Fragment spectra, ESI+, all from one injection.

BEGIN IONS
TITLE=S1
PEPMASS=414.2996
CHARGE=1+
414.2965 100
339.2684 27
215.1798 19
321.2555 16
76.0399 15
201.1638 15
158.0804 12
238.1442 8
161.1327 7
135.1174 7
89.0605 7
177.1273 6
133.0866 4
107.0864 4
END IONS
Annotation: Small ions: 161.1327 C12H17+, 135.1174 C10H15+, 107.0864 C8H11+, 89.0605 C4H9O2+, 76.0399 C2H6NO2+. Retention 323 s.

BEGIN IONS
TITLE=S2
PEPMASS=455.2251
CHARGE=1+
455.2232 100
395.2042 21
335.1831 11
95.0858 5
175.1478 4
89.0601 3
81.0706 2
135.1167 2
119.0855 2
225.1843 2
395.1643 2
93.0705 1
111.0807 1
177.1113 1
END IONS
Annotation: Small ions: 135.1167 C10H15+, 119.0855 C9H11+, 111.0807 C7H11O+, 95.0858 C7H11+, 93.0705 C7H9+, 89.0601 C4H9O2+, 81.0706 C6H9+. Retention 323 s.

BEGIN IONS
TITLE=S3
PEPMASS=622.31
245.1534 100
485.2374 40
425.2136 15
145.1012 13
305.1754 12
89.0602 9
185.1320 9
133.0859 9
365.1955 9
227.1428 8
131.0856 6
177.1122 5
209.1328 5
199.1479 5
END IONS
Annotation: Small ions: 145.1012 C11H13+, 131.0856 C10H11+, 89.0602 C4H9O2+. Retention 324 s.

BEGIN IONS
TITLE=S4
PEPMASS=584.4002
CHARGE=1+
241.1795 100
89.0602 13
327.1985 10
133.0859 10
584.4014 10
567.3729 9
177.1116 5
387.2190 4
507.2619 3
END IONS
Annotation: Small ions: 89.0602 C4H9O2+. Retention 325 s.

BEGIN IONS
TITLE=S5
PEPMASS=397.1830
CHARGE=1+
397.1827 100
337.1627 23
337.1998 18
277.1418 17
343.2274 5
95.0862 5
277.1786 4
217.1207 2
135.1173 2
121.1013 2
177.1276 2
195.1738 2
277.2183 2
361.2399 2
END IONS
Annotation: Small ions: 135.1173 C10H15+, 121.1013 C9H13+, 95.0862 C7H11+. Retention 325 s.

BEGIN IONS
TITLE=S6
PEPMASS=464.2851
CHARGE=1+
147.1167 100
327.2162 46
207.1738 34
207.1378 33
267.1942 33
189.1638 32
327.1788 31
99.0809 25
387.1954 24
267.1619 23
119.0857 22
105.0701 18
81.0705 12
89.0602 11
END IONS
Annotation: Small ions: 147.1167 C11H15+, 119.0857 C9H11+, 105.0701 C8H9+, 99.0809 C6H11O+, 89.0602 C4H9O2+, 81.0705 C6H9+. Retention 327 s.

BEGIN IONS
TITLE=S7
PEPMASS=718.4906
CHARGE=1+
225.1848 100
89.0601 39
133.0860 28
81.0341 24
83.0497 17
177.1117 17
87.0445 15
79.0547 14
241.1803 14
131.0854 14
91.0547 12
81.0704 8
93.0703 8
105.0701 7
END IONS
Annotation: Small ions: 131.0854 C10H11+, 105.0701 C8H9+, 93.0703 C7H9+, 91.0547 C7H7+, 89.0601 C4H9O2+, 87.0445 C4H7O2+, 83.0497 C5H7O+, 81.0704 C6H9+, 81.0341 C5H5O+, 79.0547 C6H7+. Retention 327 s.

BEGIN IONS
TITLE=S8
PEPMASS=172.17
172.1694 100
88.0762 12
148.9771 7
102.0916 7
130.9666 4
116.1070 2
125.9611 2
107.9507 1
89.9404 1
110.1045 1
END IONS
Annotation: Small ions: 116.1070 C6H14NO+, 102.0916 C5H12NO+, 88.0762 C4H10NO+. Retention 329 s.

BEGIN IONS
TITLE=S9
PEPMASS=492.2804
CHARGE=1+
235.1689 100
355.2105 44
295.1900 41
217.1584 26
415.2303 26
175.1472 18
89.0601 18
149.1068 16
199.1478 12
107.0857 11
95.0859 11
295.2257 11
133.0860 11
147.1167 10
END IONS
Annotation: Small ions: 149.1068 C9H13N2+, 147.1167 C11H15+, 107.0857 C8H11+, 95.0859 C7H11+, 89.0601 C4H9O2+. Retention 333 s.

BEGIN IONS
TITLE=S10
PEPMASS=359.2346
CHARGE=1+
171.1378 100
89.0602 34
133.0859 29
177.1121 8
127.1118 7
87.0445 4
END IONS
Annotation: Small ions: 127.1118 C8H15O+, 89.0602 C4H9O2+. Retention 337 s.

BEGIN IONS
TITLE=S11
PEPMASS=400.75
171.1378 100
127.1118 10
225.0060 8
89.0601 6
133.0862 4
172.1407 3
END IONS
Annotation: Small ions: 127.1118 C8H15O+, 89.0601 C4H9O2+. Retention 340 s.

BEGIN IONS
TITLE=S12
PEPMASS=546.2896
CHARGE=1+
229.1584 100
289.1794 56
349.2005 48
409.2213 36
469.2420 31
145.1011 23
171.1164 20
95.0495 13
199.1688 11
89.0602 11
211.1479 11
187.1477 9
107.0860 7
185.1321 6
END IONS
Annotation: Small ions: 171.1164 C13H15+, 145.1011 C11H13+, 107.0860 C8H11+, 95.0495 C6H7O+, 89.0602 C4H9O2+. Retention 343 s.

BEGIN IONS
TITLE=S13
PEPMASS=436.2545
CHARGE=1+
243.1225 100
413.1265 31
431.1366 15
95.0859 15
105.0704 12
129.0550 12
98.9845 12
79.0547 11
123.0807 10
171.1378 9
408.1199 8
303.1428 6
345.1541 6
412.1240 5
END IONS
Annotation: Small ions: 129.0550 C6H9O3+, 123.0807 C8H11O+, 105.0704 C8H9+, 95.0859 C7H11+, 79.0547 C6H7+. Retention 345 s.

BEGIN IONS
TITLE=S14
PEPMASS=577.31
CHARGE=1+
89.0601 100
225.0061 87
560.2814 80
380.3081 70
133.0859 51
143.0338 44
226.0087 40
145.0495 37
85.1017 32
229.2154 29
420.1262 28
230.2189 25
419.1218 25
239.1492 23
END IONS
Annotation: Small ions: 89.0601 C4H9O2+, 85.1017 C6H13+. Retention 348 s.

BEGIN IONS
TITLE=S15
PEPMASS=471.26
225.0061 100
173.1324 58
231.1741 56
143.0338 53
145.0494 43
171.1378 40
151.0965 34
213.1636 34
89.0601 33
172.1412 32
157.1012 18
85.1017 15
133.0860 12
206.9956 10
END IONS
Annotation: Small ions: 173.1324 C13H17+, 157.1012 C12H13+, 89.0601 C4H9O2+, 85.1017 C6H13+. Retention 348 s.

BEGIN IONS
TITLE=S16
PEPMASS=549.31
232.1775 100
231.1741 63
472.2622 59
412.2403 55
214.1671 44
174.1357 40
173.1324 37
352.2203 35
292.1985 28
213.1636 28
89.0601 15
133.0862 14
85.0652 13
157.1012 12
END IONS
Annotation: Composition C26H46NO11+; not identified further. What was isolated is the M+1 isotope of that ion. Retention 349 s.

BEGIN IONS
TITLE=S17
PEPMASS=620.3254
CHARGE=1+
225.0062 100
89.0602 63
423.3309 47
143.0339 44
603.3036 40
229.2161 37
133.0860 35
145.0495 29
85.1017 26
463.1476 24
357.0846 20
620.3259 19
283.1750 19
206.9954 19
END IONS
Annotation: Small ions: 89.0602 C4H9O2+, 85.1017 C6H13+. Retention 352 s.

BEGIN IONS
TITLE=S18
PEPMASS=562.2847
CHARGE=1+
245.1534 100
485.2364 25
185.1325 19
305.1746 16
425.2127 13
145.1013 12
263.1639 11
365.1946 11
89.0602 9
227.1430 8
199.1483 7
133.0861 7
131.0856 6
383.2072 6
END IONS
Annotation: Small ions: 145.1013 C11H13+, 131.0856 C10H11+, 89.0602 C4H9O2+. Retention 352 s.

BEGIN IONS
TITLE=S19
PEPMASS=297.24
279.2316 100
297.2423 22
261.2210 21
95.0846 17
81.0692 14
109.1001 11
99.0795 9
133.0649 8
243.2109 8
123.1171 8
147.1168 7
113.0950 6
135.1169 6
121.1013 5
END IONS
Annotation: Small ions: 81.0692 C6H9+. Retention 353 s.

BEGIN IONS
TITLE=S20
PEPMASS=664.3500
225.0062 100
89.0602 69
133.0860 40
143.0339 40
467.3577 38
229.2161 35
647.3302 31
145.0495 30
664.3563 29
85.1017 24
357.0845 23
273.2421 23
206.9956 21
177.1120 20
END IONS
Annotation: Small ions: 89.0602 C4H9O2+, 85.1017 C6H13+. Retention 353 s.

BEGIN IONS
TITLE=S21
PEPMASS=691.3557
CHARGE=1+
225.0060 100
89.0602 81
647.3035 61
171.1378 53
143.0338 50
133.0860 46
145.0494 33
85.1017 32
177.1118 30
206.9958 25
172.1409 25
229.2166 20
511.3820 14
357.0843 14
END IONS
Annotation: Small ions: 89.0602 C4H9O2+, 85.1017 C6H13+. Retention 355 s.

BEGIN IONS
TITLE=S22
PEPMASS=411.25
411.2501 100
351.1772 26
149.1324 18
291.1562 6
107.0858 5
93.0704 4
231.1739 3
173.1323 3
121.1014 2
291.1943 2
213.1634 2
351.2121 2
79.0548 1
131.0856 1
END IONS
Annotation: Small ions: 173.1323 C13H17+, 149.1324 C11H17+, 121.1014 C9H13+, 107.0858 C8H11+, 93.0704 C7H9+, 79.0548 C6H7+. Retention 355 s.

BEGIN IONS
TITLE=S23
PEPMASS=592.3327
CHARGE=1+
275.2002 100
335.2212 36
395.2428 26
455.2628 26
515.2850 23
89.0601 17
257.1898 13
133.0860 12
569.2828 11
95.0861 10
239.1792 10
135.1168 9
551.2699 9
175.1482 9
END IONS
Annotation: Small ions: 135.1168 C10H15+, 95.0861 C7H11+, 89.0601 C4H9O2+. Retention 357 s.

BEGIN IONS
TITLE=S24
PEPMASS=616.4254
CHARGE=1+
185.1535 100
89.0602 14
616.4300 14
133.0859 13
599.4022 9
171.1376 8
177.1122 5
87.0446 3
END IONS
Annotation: Small ions: 89.0602 C4H9O2+. Retention 358 s.

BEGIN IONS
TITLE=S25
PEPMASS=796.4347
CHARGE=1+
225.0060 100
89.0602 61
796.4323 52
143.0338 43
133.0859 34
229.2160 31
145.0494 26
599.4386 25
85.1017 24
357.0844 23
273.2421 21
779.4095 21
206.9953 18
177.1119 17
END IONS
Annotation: Small ions: 89.0602 C4H9O2+, 85.1017 C6H13+. Retention 359 s.

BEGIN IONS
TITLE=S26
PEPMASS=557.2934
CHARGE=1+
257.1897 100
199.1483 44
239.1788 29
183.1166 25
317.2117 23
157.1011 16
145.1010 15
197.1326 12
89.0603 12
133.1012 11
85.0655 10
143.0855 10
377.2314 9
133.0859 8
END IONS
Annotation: Small ions: 157.1011 C12H13+, 145.1010 C11H13+, 143.0855 C11H11+, 89.0603 C4H9O2+, 85.0655 C5H9O+. Retention 361 s.

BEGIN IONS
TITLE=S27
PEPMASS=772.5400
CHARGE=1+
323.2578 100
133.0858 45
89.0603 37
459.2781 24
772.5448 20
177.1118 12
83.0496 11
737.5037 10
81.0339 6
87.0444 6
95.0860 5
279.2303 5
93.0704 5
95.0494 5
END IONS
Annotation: Small ions: 95.0860 C7H11+, 95.0494 C6H7O+, 93.0704 C7H9+, 89.0603 C4H9O2+, 87.0444 C4H7O2+, 83.0496 C5H7O+, 81.0339 C5H5O+. Retention 361 s.

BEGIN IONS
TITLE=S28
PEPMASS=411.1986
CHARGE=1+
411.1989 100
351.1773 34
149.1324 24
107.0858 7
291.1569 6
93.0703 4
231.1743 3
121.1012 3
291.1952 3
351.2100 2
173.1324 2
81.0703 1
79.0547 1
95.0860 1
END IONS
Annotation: Small ions: 149.1324 C11H17+, 121.1012 C9H13+, 107.0858 C8H11+, 93.0703 C7H9+. Retention 361 s.

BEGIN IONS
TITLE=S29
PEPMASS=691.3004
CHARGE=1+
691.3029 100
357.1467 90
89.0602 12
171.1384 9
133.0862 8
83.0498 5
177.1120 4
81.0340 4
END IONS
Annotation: Small ions: 171.1384 C10H19O2+, 89.0602 C4H9O2+, 83.0498 C5H7O+. Retention 364 s.

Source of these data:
Sample origin: Homo sapiens
Acquired on: Q Exactive
Sample: material: feces; method: Q Exactive
Data set: AMG SeedGrant
Tags: fecal, American gut, uk gut
